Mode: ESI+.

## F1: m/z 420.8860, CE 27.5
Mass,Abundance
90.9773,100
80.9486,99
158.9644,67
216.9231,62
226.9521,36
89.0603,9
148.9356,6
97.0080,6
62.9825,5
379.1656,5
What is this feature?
Reads as inorganic or metal-containing ion. Confidence 0.80. tR 738 s.

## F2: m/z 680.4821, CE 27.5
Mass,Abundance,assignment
495.2669,100,C30H40O4P+
551.3297,91,C34H48O4P+
512.2478,78,
607.3928,44,C38H56O4P+ (C4H11N lost)
511.2436,34,
97.0081,33,
456.1856,25,
439.2045,14,C26H32O4P+
611.3843,13,
555.3240,10,
Identity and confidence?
Ion formula probably C42H67NO4P+. Confidence 0.55. tR 739 s.

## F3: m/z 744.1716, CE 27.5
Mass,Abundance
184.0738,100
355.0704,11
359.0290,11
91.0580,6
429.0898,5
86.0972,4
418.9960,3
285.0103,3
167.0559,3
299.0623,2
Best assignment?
Reads as siloxane background ion. This scan alone may not settle the call. Confidence 0.93. The spectrum may be mixed. tR 739 s.

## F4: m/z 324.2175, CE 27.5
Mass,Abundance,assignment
149.0237,100,C8H5O3+
97.0086,26,
57.0708,16,C4H9+
101.0604,12,C5H9O2+
59.0500,12,C3H7O+
191.0702,11,
89.0604,10,
209.0812,9,C11H13O4+
101.0968,9,C6H13O+
115.0759,8,C6H11O2+
Best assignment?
Likely formula C18H26O4 ([M+NH4]+, ion C18H30NO4+). Class: Benzene and substituted derivatives. Confidence 0.72. tR 741 s.
Candidates for C18H26O4 [M+NH4]+, with the chance of each: 2-O-heptyl 1-O-propyl benzene-1,2-dicarboxylate, CCCCCCCOC(=O)c1ccccc1C(=O)OCCC (16%); CCCOC(=O)c1ccccc1C(=O)OC(C(C)C)C(C)C (6%); 4-O-heptyl 1-O-propyl benzene-1,4-dicarboxylate, CCCCCCCOC(=O)c1ccc(C(=O)OCCC)cc1 (5%); 3-O-heptyl 1-O-propyl benzene-1,3-dicarboxylate, CCCCCCCOC(=O)c1cccc(C(=O)OCCC)c1 (3%); none of these (70%)

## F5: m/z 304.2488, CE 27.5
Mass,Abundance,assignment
111.1174,100,C8H15+
69.0708,18,C5H9+
199.1702,7,C12H23O2+
82.9456,7,
97.0063,6,
90.9773,6,
203.1285,4,C10H19O4+
113.0604,4,
212.2372,3,
71.0499,3,
Which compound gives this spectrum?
Likely 2,2,4-Trimethyl-1,3-pentadienol diisobutyrate, CC(C)C(=O)OCC(C)(C)C(OC(=O)C(C)C)C(C)C (C16H30O4, [M+NH4]+). Class: Carboxylic acids and derivatives. Confidence 0.86. tR 742 s.
Candidates for C16H30O4 [M+NH4]+, with the chance of each: 2,2,4-Trimethyl-1,3-pentadienol diisobutyrate, CC(C)C(=O)OCC(C)(C)C(OC(=O)C(C)C)C(C)C (86%); (3-butanoyloxy-2,2,4-trimethylpentyl) butanoate, CCCC(=O)OCC(C)(C)C(OC(=O)CCC)C(C)C (4%); none of these (10%)

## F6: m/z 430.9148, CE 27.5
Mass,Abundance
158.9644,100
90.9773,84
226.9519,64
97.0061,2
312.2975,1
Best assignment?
Probably not a sample metabolite as such: salt cluster ion, C6H6O12Na7+. Confidence 0.84. tR 743 s.

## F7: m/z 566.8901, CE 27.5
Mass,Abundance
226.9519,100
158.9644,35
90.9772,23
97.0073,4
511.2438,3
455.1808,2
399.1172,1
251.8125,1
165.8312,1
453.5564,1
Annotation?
Reads as inorganic or metal-containing ion. Confidence 0.80. tR 743 s.

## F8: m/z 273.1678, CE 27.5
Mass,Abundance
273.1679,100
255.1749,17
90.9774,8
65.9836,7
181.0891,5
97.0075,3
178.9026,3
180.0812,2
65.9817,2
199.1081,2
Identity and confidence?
Ion formula C12H26NaO5+; adduct and structure open. Another ion of the same compound would help confirm this. The spectrum may be mixed. tR 745 s.

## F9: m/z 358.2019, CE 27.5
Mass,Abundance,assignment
91.0549,100,C7H7+
149.0236,44,C8H5O3+
215.0836,43,
164.9208,38,
222.8793,32,
97.0061,20,
209.0806,12,C11H13O4+
159.0211,11,
175.1487,9,C13H19+
172.0489,9,
What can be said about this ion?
Ion formula probably C21H28NO4+. This scan alone may not settle the call. Confidence 0.74. tR 746 s.

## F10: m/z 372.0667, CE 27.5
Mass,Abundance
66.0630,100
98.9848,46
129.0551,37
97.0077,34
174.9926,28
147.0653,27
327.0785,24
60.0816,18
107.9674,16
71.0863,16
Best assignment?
Fragments with one fitting formula: 147.0653 C6H11O4+, 129.0551 C6H9O3+. No confident formula. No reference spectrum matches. The spectrum may be mixed. tR 747 s.

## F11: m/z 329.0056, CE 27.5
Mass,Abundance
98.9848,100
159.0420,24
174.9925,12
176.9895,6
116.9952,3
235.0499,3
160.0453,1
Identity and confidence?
Ion formula probably C9H19Cl3O4P+. The selected precursor is its M+2 isotope peak. tR 748 s.

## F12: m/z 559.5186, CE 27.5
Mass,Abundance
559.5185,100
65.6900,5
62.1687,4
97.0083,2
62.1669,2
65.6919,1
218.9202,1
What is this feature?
Ion formula C34H68N2NaO2+; adduct and structure open. Another ion of the same compound would help confirm this. tR 749 s.

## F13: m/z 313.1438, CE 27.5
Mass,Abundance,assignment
91.0549,100,C7H7+
149.0236,31,C8H5O3+
159.0209,8,
215.0836,8,
209.0812,6,C11H13O4+
191.0707,5,C11H11O3+
275.1409,4,
66.0190,3,
59.0500,3,
57.0708,3,
What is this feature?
Likely Benzyl butyl phthalate, CCCCOC(=O)c1ccccc1C(=O)OCc1ccccc1 or a close isomer (C19H20O4, [M+H]+). Class: Benzene and substituted derivatives. Confidence 0.83. tR 751 s.
Candidates for C19H20O4 [M+H]+, with the chance of each: Benzyl butyl phthalate, CCCCOC(=O)c1ccccc1C(=O)OCc1ccccc1 (83%); none of these (17%)

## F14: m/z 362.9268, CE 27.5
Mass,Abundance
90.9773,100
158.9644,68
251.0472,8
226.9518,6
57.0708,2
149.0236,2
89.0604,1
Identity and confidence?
Probably not a sample metabolite as such: salt cluster ion, C5H5O10Na6+. Confidence 0.94. tR 751 s.

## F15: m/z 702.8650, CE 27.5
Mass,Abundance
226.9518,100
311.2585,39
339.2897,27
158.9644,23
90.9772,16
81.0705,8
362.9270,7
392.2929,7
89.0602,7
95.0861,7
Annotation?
Fragments with one fitting formula: 95.0861 C7H11+, 89.0602 C4H9O2+, 81.0705 C6H9+. No confident formula. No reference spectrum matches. The spectrum may be mixed. tR 753 s.

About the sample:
Sample origin: Homo sapiens
Instrument: Thermo Q Exactive Orbitrap
Preparation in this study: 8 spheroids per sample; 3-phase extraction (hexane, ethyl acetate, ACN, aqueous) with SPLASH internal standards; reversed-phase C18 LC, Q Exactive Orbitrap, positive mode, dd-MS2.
Run details: material: Adipocyte spheroids; treatment: adipogenic differentiation cocktail; time: day 12; strain: TERT-hWA; method: ACN phase; reversed phase C18; positive mode; extract: ACN phase
Project: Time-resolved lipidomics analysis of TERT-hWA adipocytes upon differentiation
